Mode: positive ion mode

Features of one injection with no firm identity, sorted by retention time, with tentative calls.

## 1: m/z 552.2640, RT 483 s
82.0652 30
87.0440 343 C4H7O2+
95.0490 36
95.0854 36
105.0543 73 C4H9O3+
107.0854 39
109.0648 38
133.1010 31
155.0700 999 C8H11O3+
173.0806 231 C8H13O4+
191.0909 111 C8H15O5+
241.1062 121 C12H17O5+
259.1170 251 C12H19O6+
277.1276 85 C12H21O7+
345.1538 124 C16H25O8+
363.1653 67 C16H27O9+
534.3566 36
Annotation: Likely CC(O)CC(=O)OC(C)CC(=O)OC(C)CC(=O)OC(C)CC(=O)OC(C)CC(=O)OC(C)CC(=O)O (C24H38O13, [M+NH4]+). Likely class: Carboxylic acids and derivatives.
Ranked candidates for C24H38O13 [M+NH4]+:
  CC(O)CC(=O)OC(C)CC(=O)OC(C)CC(=O)OC(C)CC(=O)OC(C)CC(=O)OC(C)CC(=O)O: 0.75
  none of these: 0.25

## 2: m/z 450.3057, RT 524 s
81.0699 179 C6H9+
85.0284 83 C4H5O2+
85.0649 74 C5H9O+
95.0853 257 C7H11+
102.0548 111 C4H8NO2+
105.0698 70 C8H9+
107.0855 129 C8H11+
109.1008 158 C8H13+
112.1119 245 C7H14N+
113.0594 71 C6H9O2+
119.0854 79 C9H11+
121.0650 66 C8H9O+
121.1012 93
123.0802 80 C8H11O+
123.1166 79 C9H15+
125.0959 70 C8H13O+
133.1010 99
135.0806 69 C9H11O+
141.0183 93 C6H5O4+
145.1011 42
161.0961 85 C11H13O+
171.1165 71 C13H15+
187.1121 65 C13H15O+
226.2527 109 C15H32N+
238.2526 104 C16H32N+
256.2630 842 C16H34NO+
274.2734 618 C16H36NO2+
298.2738 223 C18H36NO2+
316.2851 157
339.2774 177
397.2419 53
414.2845 153 C22H40NO6+ (2 H2O lost)
415.2114 94
432.2403 62
432.2987 272
450.3076 999 precursor
Annotation: Ion C22H44NO8+, likely [M+H]+ of C22H43NO8; structure open.

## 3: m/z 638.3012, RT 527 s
81.0700 27
87.0439 201 C4H7O2+
93.0696 26
95.0855 29
104.1067 76
105.0545 30
121.1012 21
147.0803 23
147.1161 22
155.0700 999 C8H11O3+
159.1170 24
173.0803 161 C8H13O4+
184.0733 62
191.0906 79 C8H15O5+
241.1065 130 C12H17O5+
259.1165 290 C12H19O6+
277.1273 29
345.1532 122 C16H25O8+
363.1618 27
440.3211 23
522.2997 40
540.3052 70
Annotation: Likely CC(O)CC(=O)OC(C)CC(=O)OC(C)CC(=O)OC(C)CC(=O)OC(C)CC(=O)OC(C)CC(=O)OC(C)CC(=O)O (C28H44O15, [M+NH4]+). Likely class: Carboxylic acids and derivatives.
Ranked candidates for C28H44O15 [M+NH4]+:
  CC(O)CC(=O)OC(C)CC(=O)OC(C)CC(=O)OC(C)CC(=O)OC(C)CC(=O)OC(C)CC(=O)OC(C)CC(=O)O: 0.73
  none of these: 0.27

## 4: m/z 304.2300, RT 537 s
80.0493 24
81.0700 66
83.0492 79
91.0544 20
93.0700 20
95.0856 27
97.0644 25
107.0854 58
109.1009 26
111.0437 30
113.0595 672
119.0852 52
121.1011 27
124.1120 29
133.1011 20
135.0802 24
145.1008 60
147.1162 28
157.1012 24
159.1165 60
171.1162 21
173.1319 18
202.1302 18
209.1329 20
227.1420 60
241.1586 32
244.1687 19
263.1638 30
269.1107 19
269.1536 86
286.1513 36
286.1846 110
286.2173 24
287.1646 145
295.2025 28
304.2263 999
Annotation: Fragments with one fitting formula: 83.0492 C5H7O+, 81.0700 C6H9+. Tentative formulas, best first: C16H34NO2S+ (62% of fragment height). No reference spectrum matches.

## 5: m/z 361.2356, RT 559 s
81.0698 117 C6H9+
93.0699 77 C7H9+
95.0491 61 C6H7O+
95.0854 110 C7H11+
105.0696 81 C8H9+
107.0852 85 C8H11+
109.0648 72 C7H9O+
109.1010 75 C8H13+
119.0855 81 C9H11+
121.1009 67
123.0800 61 C8H11O+
123.1166 48 C9H15+
125.0958 46 C8H13O+
131.0853 50 C10H11+
133.1010 64
135.0804 64 C9H11O+
135.1165 56 C10H15+
145.1006 80
147.0802 45 C10H11O+
147.1168 55 C11H15+
149.0958 52 C10H13O+
157.1011 85 C12H13+
159.0802 54 C11H11O+
159.1166 59 C12H15+
161.0962 53 C11H13O+
171.1162 63 C13H15+
173.1322 46 C13H17+
175.1115 47 C12H15O+
185.0961 52 C13H13O+
187.1111 47 C13H15O+
283.1672 58
315.1949 47
325.1787 49
343.1885 104
343.2241 87 C20H32NaO3+ (H2O lost)
361.2349 999 precursor
Annotation: Best ion formula, uncertain: C20H34NaO4+. Another ion of the same compound would help confirm this.

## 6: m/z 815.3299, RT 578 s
79.1044 16
82.8989 17
85.0368 17
106.1057 19
139.1383 18
184.0721 39
195.0625 396 C8H12NaO4+
213.0716 100
281.0986 698 C12H18NaO6+
299.1084 109
367.1357 434 C16H24NaO8+
385.1501 136
453.1725 187 C20H30NaO10+
471.1811 110
493.5955 24
539.2080 120 C24H36NaO12+
555.3619 22
557.2147 92
625.2433 84
633.3759 19
640.2475 20
643.2540 37 C28H44NaO15+
815.3246 999 precursor
Annotation: Likely CC(O)CC(=O)OC(C)CC(=O)OC(C)CC(=O)OC(C)CC(=O)OC(C)CC(=O)OC(C)CC(=O)OC(C)CC(=O)OC(C)CC(=O)OC(C)CC(=O)O (C36H56O19, [M+Na]+). Likely class: Carboxylic acids and derivatives.
Ranked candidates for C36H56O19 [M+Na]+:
  CC(O)CC(=O)OC(C)CC(=O)OC(C)CC(=O)OC(C)CC(=O)OC(C)CC(=O)OC(C)CC(=O)OC(C)CC(=O)OC(C)CC(=O)OC(C)CC(=O)O: 0.79
  none of these: 0.21

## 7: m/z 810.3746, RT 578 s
81.0698 28
87.0438 115 C4H7O2+
155.0699 999 C8H11O3+
173.0803 116 C8H13O4+
184.0731 66
191.0904 29
241.1064 168 C12H17O5+
259.1165 127 C12H19O6+
277.1276 29
313.2737 32
327.1428 23
345.1535 123 C16H25O8+
549.4862 21
Annotation: Likely CC(O)CC(=O)OC(C)CC(=O)OC(C)CC(=O)OC(C)CC(=O)OC(C)CC(=O)OC(C)CC(=O)OC(C)CC(=O)OC(C)CC(=O)OC(C)CC(=O)O (C36H56O19, [M+NH4]+). Likely class: Carboxylic acids and derivatives.
Ranked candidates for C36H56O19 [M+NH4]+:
  CC(O)CC(=O)OC(C)CC(=O)OC(C)CC(=O)OC(C)CC(=O)OC(C)CC(=O)OC(C)CC(=O)OC(C)CC(=O)OC(C)CC(=O)OC(C)CC(=O)O: 0.75
  none of these: 0.25

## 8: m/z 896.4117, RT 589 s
87.0439 117 C4H7O2+
155.0700 999 C8H11O3+
173.0806 99 C8H13O4+
191.0908 25
241.1064 183 C12H17O5+
259.1168 156 C12H19O6+
277.1274 27
327.1414 28
345.1534 116 C16H25O8+
363.1641 22
431.1881 38
Annotation: Likely CC(O)CC(=O)OC(C)CC(=O)OC(C)CC(=O)OC(C)CC(=O)OC(C)CC(=O)OC(C)CC(=O)OC(C)CC(=O)OC(C)CC(=O)OC(C)CC(=O)OC(C)CC(=O)O (C40H62O21, [M+NH4]+).
Ranked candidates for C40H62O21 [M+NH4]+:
  CC(O)CC(=O)OC(C)CC(=O)OC(C)CC(=O)OC(C)CC(=O)OC(C)CC(=O)OC(C)CC(=O)OC(C)CC(=O)OC(C)CC(=O)OC(C)CC(=O)OC(C)CC(=O)O: 0.72
  none of these: 0.28

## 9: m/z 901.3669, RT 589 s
184.0732 22
195.0623 640 C8H12NaO4+
213.0730 155 C8H14NaO5+
281.0987 999 C12H18NaO6+
299.1081 133
367.1358 564 C16H24NaO8+
385.1471 117 C16H26NaO9+
453.1713 332 C20H30NaO10+
463.1619 22
471.1846 43 C22H31O11+
539.2078 175 C24H36NaO12+
557.2196 87 C24H38NaO13+
625.2448 91 C28H42NaO14+
643.2598 78 C30H43O15+
711.2794 76
720.5454 22
797.3181 26
815.3228 36
901.3646 881 precursor
Annotation: Likely CC(O)CC(=O)OC(C)CC(=O)OC(C)CC(=O)OC(C)CC(=O)OC(C)CC(=O)OC(C)CC(=O)OC(C)CC(=O)OC(C)CC(=O)OC(C)CC(=O)OC(C)CC(=O)O (C40H62O21, [M+Na]+). Likely class: Carboxylic acids and derivatives.
Ranked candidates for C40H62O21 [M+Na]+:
  CC(O)CC(=O)OC(C)CC(=O)OC(C)CC(=O)OC(C)CC(=O)OC(C)CC(=O)OC(C)CC(=O)OC(C)CC(=O)OC(C)CC(=O)OC(C)CC(=O)OC(C)CC(=O)O: 0.77
  none of these: 0.23

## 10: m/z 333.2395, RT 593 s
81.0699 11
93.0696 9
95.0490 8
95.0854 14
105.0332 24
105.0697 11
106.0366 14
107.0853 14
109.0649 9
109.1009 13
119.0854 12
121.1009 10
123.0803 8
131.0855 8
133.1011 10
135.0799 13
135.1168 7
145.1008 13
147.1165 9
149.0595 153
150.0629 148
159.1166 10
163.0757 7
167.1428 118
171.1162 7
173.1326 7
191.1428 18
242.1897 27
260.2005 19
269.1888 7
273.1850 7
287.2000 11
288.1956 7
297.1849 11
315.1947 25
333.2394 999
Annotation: Fragments with one fitting formula: 167.1428 C11H19O+, 123.0803 C8H11O+, 119.0854 C9H11+, 109.1009 C8H13+, 109.0649 C7H9O+, 107.0853 C8H11+, 105.0697 C8H9+, 95.0854 C7H11+, 95.0490 C6H7O+, 93.0696 C7H9+, 81.0699 C6H9+. No confident formula. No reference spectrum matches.

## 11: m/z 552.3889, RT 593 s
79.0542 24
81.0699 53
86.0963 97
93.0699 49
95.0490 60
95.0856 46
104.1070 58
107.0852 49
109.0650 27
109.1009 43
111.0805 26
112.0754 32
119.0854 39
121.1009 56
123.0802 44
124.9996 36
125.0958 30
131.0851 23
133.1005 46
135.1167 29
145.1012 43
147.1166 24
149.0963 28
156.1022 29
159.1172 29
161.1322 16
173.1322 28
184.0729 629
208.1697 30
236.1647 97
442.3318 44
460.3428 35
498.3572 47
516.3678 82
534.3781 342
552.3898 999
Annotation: Neutral losses: H2O to 534.3781, 2 H2O to 516.3678. Fragments with one fitting formula: 123.0802 C8H11O+, 119.0854 C9H11+, 112.0754 C6H10NO+, 109.1009 C8H13+, 107.0852 C8H11+, 104.1070 C5H14NO+, 95.0856 C7H11+, 95.0490 C6H7O+, 93.0699 C7H9+, 86.0963 C5H12N+, 81.0699 C6H9+. No confident formula. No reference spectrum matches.

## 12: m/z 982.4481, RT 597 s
87.0440 89 C4H7O2+
155.0700 999 C8H11O3+
173.0807 84 C8H13O4+
191.0906 28
241.1065 155 C12H17O5+
259.1171 122 C12H19O6+
327.1419 40
345.1538 106 C16H25O8+
431.1898 40 C20H31O10+
Annotation: Ion C44H72NO23+, likely [M+NH4]+ of C44H68O23; structure open.
Ranked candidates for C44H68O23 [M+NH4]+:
  CC(O)CC(=O)OC(C)CC(=O)OC(C)CC(=O)OC(C)CC(=O)OC(C)CC(=O)OC(C)CC(=O)OC(C)CC(=O)OC(C)CC(=O)OC(C)CC(=O)OC(C)CC(=O)OC(C)CC(=O)O (in silico): 0.20
  none of these: 0.80

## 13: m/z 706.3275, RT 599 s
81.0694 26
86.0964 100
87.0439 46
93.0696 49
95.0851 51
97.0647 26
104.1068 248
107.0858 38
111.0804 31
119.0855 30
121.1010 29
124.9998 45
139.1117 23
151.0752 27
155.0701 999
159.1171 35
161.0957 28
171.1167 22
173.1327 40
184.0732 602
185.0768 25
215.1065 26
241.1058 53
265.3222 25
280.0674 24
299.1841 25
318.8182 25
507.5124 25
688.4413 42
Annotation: Fragments with one fitting formula: 155.0701 C8H11O3+, 104.1068 C5H14NO+, 95.0851 C7H11+, 86.0964 C5H12N+. Commonly read as 104.1068 (choline), though other structures fit. No confident formula. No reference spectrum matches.

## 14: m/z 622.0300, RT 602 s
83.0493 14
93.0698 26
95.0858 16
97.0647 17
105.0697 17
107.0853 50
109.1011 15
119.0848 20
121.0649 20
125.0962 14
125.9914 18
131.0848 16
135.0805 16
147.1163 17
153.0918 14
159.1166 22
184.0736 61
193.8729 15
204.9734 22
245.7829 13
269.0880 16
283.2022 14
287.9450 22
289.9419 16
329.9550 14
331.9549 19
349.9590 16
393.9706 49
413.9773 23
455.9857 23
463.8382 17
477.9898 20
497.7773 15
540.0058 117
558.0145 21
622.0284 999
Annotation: Neutral losses: CH2O2 + H2O to 558.0145. Fragments with one fitting formula: 159.1166 C12H15+, 147.1163 C11H15+, 135.0805 C9H11O+, 131.0848 C10H11+, 125.0962 C8H13O+, 121.0649 C8H9O+, 119.0848 C9H11+, 109.1011 C8H13+, 107.0853 C8H11+, 105.0697 C8H9+, 97.0647 C6H9O+, 95.0858 C7H11+, 93.0698 C7H9+, 83.0493 C5H7O+. No confident formula. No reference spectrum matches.

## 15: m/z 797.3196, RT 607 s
139.0154 42
139.1190 24
147.1168 26
184.0730 119 C9H12O4+•
195.0624 589 C8H12NaO4+
281.0986 999 C12H18NaO6+
367.1359 578 C16H24NaO8+
453.1718 457 C20H30NaO10+
497.5538 30
539.2064 189
583.4863 27
625.2462 124
711.2869 126
797.3144 942 precursor
Annotation: Ion C36H54NaO18+, likely [M+Na]+ of C36H54O18; structure open. Likely class: Carboxylic acids and derivatives.
Ranked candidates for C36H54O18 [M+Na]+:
  CC1CC(=O)OC(C)CC(=O)OC(C)CC(=O)OC(C)CC(=O)OC(C)CC(=O)OC(C)CC(=O)OC(C)CC(=O)OC(C)CC(=O)OC(C)CC(=O)O1 (in silico): 0.18
  none of these: 0.82
